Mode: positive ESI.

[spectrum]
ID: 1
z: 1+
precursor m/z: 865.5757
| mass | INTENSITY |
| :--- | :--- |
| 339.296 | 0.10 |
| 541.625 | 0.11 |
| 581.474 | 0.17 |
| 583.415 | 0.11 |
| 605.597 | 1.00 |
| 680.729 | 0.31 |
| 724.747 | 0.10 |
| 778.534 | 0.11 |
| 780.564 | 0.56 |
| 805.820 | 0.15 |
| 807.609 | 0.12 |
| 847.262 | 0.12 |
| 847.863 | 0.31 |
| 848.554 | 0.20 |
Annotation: Ion formula probably C45H86O13P+. Another ion of the same compound would help confirm this. RT 3184 s.

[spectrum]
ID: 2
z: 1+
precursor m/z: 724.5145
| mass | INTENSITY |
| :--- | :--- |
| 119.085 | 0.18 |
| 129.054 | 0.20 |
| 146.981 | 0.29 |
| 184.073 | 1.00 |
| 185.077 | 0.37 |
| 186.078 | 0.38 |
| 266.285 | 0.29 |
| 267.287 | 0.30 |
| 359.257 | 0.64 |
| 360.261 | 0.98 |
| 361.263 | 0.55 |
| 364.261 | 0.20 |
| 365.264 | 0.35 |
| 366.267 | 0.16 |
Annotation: Ion formula C41H73NO7P+; adduct and structure open. Likely class: Glycerophospholipids. The selected precursor is its M+2 isotope peak. RT 3200 s.

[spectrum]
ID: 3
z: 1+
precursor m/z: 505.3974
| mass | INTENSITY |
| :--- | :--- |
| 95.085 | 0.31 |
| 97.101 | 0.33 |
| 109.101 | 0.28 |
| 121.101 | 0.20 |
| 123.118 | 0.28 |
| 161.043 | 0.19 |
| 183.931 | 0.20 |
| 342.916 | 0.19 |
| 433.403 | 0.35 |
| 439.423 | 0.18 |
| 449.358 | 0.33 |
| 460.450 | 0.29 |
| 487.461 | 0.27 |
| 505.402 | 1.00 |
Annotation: Ion formula probably C30H53N2O4+. RT 3203 s.

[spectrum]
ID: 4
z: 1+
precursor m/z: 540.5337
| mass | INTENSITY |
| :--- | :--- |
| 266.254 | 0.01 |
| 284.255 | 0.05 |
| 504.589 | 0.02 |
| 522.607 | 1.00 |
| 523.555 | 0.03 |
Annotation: Likely inorganic or metal-containing ion. RT 3230 s.

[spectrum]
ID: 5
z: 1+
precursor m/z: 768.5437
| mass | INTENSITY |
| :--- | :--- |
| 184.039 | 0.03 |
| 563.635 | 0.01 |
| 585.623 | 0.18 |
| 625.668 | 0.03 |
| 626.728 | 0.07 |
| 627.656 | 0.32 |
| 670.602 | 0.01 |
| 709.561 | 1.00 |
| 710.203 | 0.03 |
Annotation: Ion formula probably C41H80NNaO8P+. This scan alone may not settle the call. RT 3231 s.

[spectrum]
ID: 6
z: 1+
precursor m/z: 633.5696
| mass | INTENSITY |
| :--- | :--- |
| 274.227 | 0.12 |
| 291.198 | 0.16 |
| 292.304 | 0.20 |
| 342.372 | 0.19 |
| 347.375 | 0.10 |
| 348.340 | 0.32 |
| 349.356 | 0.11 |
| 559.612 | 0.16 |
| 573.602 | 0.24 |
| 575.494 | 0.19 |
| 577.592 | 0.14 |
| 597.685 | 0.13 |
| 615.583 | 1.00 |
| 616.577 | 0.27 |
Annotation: Ion formula probably C41H75O4+. The selected precursor is its M+2 isotope peak. RT 3235 s.

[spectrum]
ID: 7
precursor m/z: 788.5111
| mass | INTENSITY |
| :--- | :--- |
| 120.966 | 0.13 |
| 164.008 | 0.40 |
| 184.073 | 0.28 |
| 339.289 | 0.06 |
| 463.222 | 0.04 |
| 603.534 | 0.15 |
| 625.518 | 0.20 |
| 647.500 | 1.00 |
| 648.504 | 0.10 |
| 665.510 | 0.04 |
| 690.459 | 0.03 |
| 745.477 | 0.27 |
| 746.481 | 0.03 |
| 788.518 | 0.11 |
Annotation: Ion formula probably C43H76NNaO8P+. Likely class: Glycerophospholipids. RT 3248 s.

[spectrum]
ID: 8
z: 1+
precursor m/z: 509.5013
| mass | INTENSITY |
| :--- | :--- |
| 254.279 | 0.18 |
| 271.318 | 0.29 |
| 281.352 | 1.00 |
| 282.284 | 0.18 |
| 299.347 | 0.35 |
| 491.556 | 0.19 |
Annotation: Ion formula C32H65N2O2+; adduct and structure open. This scan alone may not settle the call. Some main peaks are unassigned, so the spectrum may be mixed. RT 3251 s.

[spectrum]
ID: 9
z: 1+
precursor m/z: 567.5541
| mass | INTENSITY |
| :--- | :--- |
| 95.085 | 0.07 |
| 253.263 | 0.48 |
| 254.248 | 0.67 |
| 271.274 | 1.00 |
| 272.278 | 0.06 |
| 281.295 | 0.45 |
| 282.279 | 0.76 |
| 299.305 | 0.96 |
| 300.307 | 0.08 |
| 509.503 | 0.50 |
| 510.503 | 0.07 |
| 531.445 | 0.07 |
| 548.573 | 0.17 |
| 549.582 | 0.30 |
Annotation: Likely inorganic or metal-containing ion. This scan alone may not settle the call. RT 3252 s.

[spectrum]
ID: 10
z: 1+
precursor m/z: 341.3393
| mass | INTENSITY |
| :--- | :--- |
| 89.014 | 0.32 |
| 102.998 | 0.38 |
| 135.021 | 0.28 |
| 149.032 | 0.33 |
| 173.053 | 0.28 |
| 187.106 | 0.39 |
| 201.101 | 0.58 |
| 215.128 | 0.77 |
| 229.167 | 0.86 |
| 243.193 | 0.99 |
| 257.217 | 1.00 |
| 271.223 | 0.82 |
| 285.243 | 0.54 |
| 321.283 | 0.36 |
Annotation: Ion formula probably C22H45O2+. Some main peaks are unassigned, so the spectrum may be mixed. RT 3269 s.

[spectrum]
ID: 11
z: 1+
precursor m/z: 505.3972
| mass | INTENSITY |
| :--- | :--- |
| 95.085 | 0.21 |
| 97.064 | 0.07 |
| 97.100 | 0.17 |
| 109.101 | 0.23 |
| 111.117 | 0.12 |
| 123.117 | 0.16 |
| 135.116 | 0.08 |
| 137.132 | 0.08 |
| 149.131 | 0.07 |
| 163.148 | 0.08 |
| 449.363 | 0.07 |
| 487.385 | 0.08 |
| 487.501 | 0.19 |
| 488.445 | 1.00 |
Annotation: Low-mass fragments fit 163.148 C12H19+, 137.132 C10H17+, 123.117 C9H15+, 111.117 C8H15+, 109.101 C8H13+, 97.100 C7H13+, 95.085 C7H11+. RT 3271 s.

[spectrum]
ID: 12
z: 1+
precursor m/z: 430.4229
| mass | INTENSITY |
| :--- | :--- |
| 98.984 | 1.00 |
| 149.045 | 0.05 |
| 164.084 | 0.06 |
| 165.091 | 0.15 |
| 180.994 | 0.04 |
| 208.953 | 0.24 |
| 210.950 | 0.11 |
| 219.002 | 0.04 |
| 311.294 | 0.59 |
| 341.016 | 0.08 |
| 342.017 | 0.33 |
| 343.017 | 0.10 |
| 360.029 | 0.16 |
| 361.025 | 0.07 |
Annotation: Ion formula probably C26H56NO3+. Another ion of the same compound would help confirm this. Some main peaks are unassigned, so the spectrum may be mixed. RT 3272 s.

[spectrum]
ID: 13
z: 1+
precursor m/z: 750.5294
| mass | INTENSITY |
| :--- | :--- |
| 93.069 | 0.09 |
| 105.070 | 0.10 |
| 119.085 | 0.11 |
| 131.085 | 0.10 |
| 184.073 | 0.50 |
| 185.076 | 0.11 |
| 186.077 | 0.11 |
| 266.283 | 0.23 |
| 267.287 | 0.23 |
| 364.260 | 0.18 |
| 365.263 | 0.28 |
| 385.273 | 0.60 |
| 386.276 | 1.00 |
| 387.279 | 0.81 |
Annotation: Low-mass fragments fit 131.085 C10H11+, 119.085 C9H11+, 105.070 C8H9+, 93.069 C7H9+. RT 3276 s.

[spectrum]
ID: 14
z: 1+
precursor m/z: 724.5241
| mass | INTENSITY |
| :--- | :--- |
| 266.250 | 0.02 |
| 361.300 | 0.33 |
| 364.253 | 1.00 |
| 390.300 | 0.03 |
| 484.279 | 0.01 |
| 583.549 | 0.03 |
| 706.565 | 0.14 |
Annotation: Ion formula probably C41H75NO7P+. RT 3301 s.

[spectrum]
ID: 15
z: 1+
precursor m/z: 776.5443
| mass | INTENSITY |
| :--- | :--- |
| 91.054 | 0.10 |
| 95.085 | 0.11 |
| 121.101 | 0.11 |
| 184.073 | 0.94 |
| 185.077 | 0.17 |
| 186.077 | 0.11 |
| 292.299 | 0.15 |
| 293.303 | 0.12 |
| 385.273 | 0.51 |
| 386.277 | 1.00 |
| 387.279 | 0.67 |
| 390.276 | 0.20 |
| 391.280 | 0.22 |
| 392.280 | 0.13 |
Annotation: Low-mass fragments fit 121.101 C9H13+, 95.085 C7H11+, 91.054 C7H7+. RT 3303 s.

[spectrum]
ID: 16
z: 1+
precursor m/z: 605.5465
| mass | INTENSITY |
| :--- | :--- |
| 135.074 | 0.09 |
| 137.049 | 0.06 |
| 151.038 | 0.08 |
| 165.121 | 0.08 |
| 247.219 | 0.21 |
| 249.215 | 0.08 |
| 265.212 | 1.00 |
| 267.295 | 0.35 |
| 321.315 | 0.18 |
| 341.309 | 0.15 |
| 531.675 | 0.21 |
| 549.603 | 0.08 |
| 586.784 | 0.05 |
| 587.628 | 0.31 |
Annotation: Ion formula C39H73O4+; adduct and structure open. This scan alone may not settle the call. RT 3305 s.

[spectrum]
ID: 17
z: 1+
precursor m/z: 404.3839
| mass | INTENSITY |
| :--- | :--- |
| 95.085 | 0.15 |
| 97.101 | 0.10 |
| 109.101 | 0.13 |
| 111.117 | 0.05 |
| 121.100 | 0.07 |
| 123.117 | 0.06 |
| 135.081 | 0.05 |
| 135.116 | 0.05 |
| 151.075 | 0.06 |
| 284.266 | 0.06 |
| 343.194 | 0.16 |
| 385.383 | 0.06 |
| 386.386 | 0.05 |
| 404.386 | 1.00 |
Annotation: Low-mass fragments fit 135.116 C10H15+, 123.117 C9H15+, 111.117 C8H15+, 109.101 C8H13+, 97.101 C7H13+, 95.085 C7H11+. RT 3306 s.

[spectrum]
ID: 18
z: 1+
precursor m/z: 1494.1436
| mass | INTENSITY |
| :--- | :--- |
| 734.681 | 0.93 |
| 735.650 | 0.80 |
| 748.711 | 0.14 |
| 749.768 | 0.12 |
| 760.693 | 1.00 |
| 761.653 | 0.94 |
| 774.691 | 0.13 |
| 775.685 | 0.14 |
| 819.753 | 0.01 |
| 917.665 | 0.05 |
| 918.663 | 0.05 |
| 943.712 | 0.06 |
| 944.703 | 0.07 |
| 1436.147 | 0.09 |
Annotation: Ion formula probably C80H164N2NaO16P2+. Another ion of the same compound would help confirm this. Some main peaks are unassigned, so the spectrum may be mixed. RT 3311 s.

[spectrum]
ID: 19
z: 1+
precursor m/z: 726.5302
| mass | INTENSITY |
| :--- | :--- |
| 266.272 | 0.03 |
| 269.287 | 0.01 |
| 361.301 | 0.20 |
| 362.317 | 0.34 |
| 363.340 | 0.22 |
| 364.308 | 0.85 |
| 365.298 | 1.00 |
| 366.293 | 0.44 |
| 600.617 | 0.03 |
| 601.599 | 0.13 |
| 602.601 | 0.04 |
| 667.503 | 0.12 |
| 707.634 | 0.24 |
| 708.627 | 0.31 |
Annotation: Ion formula probably C41H75NO7P+. The selected precursor is its M+2 isotope peak. RT 3318 s.

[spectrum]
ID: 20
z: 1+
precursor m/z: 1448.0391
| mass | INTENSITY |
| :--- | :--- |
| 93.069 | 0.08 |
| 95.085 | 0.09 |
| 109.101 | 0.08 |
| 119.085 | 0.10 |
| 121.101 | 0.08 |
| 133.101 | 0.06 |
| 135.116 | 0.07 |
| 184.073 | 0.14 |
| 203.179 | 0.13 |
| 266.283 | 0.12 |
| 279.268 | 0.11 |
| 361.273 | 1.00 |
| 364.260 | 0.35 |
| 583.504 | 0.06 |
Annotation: Tentatively the lipid PE O-36:5 (C41H74NO7P, [2M+H]+). Another ion of the same compound would help confirm this. RT 3321 s.

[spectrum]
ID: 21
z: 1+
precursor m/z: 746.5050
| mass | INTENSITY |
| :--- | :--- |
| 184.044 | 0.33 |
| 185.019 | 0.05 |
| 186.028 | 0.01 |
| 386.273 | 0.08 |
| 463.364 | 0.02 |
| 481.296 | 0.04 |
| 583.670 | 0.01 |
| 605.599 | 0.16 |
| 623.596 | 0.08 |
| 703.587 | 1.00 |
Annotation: Ion formula probably C41H74NNaO7P+. This scan alone may not settle the call. Some main peaks are unassigned, so the spectrum may be mixed. RT 3330 s.

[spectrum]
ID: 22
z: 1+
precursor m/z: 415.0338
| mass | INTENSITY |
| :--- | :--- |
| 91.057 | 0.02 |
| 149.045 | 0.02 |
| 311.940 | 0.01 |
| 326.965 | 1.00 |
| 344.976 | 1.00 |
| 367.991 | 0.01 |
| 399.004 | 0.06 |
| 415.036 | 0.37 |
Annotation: Likely inorganic or metal-containing ion. RT 3334 s.

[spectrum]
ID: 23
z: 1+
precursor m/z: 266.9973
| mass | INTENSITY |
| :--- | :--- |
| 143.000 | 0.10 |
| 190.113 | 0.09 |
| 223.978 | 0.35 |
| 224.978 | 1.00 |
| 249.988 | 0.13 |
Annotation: Likely inorganic or metal-containing ion. This scan alone may not settle the call. RT 3340 s.

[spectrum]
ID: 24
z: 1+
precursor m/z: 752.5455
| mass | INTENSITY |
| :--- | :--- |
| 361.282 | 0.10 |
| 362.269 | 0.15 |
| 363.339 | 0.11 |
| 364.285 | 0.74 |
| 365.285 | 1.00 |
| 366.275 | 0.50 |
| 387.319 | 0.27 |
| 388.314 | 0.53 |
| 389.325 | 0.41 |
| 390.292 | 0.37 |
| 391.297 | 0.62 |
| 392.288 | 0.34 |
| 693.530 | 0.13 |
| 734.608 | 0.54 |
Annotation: Ion formula probably C43H77NO7P+. The selected precursor is its M+2 isotope peak. RT 3341 s.

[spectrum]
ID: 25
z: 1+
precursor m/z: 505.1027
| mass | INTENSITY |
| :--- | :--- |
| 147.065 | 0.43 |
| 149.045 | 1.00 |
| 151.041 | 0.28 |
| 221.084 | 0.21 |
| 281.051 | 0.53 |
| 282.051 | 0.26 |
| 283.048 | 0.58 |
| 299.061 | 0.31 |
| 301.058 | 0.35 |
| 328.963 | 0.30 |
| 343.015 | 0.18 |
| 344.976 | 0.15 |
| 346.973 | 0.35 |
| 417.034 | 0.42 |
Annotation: Low-mass fragments fit 149.045 C5H9O5+, 147.065 C6H11O4+. RT 3343 s.

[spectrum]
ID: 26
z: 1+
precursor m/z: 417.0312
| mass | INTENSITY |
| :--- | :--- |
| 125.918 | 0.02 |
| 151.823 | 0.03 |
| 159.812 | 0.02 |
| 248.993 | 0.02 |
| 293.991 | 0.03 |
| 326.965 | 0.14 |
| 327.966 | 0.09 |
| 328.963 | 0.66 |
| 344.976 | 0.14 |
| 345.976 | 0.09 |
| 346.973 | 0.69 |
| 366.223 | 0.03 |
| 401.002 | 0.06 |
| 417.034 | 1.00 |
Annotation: Likely inorganic or metal-containing ion. RT 3343 s.

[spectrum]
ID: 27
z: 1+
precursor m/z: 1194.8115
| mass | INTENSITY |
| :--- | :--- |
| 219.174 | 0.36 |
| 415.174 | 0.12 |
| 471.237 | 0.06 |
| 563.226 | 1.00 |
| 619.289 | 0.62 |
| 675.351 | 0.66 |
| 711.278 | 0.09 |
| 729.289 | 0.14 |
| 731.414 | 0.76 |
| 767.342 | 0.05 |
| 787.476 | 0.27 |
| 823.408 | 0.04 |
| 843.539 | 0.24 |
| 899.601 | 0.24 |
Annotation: Ion formula probably C73H112NO12+. RT 3350 s.

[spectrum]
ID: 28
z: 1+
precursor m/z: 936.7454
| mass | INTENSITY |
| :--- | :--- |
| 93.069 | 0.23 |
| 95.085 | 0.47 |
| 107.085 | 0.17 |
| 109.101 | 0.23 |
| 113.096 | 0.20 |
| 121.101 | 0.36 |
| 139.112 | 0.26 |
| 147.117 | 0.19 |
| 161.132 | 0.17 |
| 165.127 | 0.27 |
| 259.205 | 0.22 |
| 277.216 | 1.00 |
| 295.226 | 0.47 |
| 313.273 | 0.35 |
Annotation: Ion formula probably C55H102NO10+. RT 3369 s.

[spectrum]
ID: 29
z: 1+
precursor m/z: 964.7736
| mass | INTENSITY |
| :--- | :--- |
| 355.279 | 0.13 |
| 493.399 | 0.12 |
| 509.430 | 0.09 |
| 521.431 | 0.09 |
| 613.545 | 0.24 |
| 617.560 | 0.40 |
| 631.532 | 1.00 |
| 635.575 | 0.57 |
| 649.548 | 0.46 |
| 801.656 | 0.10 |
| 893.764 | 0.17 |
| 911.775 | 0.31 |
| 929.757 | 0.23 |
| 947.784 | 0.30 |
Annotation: Ion formula probably C57H106NO10+. This scan alone may not settle the call. RT 3378 s.

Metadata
Organism: Homo sapiens
Mass spectrometer: LTQ Orbitrap Velos
This injection: method: lipidomics, positive mode; time: 18 hours; treatment: MERS-CoV delta35 mutant infection; material: Calu-3 2B4 cells
Data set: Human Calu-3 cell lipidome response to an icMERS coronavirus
